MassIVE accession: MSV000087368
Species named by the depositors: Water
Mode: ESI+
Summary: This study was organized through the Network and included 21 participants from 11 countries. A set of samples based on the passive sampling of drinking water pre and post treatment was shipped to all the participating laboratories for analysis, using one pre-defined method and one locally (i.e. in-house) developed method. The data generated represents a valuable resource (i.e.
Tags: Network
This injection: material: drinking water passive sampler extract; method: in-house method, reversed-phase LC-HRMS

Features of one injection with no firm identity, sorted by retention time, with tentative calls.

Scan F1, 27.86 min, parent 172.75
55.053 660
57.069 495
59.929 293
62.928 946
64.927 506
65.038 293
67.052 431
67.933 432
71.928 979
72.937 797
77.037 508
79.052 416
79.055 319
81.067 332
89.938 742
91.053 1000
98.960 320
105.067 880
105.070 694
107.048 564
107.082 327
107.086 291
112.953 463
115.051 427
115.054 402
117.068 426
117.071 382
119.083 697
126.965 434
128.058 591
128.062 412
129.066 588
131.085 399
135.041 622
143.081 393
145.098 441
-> No annotation.

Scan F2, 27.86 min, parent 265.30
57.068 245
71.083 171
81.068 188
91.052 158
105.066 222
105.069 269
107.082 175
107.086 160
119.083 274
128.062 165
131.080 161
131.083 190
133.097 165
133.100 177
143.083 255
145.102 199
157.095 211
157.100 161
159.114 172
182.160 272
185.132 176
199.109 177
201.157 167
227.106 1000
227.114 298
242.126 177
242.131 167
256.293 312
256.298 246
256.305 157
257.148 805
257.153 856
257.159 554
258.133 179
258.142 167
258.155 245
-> Not annotated.

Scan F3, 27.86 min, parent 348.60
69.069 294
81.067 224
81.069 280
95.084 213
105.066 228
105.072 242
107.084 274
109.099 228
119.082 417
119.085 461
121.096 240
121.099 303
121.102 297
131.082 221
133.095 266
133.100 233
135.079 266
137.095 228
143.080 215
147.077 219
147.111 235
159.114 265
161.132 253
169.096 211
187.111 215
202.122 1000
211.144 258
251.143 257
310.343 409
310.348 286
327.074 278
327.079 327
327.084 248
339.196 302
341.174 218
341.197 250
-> By mass alone: 147.077 C5H11N2O3+, 121.102 C9H13+, 119.082 C4H11N2O2+, 105.066 C3H9N2O2+, 81.069 C6H9+.

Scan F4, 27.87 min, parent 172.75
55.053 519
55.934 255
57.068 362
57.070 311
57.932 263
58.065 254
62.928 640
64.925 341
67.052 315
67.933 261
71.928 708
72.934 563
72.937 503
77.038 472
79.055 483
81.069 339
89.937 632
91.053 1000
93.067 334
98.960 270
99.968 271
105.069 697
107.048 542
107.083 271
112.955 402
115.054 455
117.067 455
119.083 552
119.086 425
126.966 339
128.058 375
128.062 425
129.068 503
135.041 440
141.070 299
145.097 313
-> Unknown.

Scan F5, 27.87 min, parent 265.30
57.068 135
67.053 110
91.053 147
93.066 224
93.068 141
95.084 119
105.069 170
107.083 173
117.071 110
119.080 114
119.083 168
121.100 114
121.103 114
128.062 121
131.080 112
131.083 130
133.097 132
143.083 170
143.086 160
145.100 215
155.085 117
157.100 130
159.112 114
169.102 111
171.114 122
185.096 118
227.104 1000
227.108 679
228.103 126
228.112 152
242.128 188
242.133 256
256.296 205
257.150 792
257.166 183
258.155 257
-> No confident match or formula.

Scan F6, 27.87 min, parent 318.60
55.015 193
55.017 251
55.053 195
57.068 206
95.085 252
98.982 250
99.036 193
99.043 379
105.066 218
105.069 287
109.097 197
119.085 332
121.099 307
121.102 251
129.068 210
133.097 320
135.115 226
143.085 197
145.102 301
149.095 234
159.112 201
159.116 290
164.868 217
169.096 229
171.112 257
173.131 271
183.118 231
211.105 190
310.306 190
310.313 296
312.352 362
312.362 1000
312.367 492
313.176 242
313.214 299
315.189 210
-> By mass alone: 105.066 C3H9N2O2+.

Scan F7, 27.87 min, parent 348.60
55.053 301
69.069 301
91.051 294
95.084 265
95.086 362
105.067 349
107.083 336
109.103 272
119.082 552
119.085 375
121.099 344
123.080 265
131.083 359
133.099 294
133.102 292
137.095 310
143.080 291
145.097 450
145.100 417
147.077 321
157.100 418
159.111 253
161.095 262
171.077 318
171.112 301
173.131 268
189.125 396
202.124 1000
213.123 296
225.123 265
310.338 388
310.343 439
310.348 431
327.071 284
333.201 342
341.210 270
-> By mass alone: 147.077 C5H11N2O3+, 119.082 C4H11N2O2+.

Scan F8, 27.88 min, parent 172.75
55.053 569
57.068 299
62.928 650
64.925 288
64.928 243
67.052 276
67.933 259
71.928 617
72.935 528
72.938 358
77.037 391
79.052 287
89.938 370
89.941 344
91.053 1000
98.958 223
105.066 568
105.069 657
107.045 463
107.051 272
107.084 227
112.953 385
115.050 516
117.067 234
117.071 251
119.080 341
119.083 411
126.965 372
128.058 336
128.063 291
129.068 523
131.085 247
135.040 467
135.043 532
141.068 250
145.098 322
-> Unassigned.

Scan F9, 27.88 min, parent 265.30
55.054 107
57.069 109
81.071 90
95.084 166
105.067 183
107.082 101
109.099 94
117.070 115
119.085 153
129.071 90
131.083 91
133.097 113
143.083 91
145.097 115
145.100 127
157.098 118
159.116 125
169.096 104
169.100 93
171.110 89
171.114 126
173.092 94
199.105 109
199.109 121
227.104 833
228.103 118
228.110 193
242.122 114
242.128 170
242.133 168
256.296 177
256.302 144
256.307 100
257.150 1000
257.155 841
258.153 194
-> By mass alone: 55.054 C4H7+.

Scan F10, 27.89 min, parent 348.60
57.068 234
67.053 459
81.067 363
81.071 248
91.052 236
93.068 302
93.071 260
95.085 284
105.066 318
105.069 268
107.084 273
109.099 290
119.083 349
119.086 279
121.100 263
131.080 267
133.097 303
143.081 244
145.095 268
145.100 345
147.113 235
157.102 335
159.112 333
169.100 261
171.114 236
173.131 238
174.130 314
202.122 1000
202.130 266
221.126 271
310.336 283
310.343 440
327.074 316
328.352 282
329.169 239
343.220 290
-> By mass alone: 147.113 C6H15N2O2+, 105.066 C3H9N2O2+.

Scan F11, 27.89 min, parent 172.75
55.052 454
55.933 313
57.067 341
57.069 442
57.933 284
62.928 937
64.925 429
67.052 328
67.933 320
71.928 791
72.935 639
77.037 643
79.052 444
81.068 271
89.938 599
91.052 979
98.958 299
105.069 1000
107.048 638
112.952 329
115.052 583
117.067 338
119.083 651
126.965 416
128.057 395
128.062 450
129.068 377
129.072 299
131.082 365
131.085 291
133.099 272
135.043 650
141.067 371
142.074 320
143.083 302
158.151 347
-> No annotation.

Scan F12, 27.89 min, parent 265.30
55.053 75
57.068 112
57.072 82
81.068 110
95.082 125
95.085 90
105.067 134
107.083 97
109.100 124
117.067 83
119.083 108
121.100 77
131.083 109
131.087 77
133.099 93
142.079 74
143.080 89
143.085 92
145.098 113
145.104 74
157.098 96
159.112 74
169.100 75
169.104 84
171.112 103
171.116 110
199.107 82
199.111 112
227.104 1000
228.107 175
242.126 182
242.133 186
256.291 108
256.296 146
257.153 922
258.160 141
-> No confident match or formula.

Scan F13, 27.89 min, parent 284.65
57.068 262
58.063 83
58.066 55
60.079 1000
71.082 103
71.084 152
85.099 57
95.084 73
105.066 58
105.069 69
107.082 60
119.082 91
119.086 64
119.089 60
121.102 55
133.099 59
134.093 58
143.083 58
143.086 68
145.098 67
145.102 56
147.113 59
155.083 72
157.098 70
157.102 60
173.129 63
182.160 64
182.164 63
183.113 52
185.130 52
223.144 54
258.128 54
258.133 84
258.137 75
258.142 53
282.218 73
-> No annotation.

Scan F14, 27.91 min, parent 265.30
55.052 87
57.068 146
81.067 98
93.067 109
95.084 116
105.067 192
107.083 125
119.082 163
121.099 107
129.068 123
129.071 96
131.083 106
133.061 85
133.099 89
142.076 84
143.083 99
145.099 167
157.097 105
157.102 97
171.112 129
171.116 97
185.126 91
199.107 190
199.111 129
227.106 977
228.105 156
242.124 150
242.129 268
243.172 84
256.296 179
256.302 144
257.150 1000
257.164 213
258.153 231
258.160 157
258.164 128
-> Not annotated.

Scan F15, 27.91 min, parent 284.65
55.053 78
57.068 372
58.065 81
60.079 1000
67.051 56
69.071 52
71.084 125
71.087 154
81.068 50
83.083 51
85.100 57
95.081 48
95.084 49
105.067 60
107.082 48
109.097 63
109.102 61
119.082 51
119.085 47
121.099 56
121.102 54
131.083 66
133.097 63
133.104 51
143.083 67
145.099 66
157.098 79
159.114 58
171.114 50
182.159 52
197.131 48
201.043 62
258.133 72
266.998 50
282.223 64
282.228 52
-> By mass alone: 58.065 C3H8N+.

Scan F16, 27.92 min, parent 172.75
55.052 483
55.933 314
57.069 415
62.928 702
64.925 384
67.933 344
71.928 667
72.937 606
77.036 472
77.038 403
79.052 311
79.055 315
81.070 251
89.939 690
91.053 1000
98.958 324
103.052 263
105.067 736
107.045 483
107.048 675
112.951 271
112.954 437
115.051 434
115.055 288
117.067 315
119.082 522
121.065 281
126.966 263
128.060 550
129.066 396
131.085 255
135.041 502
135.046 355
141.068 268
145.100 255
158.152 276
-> No confident match or formula.
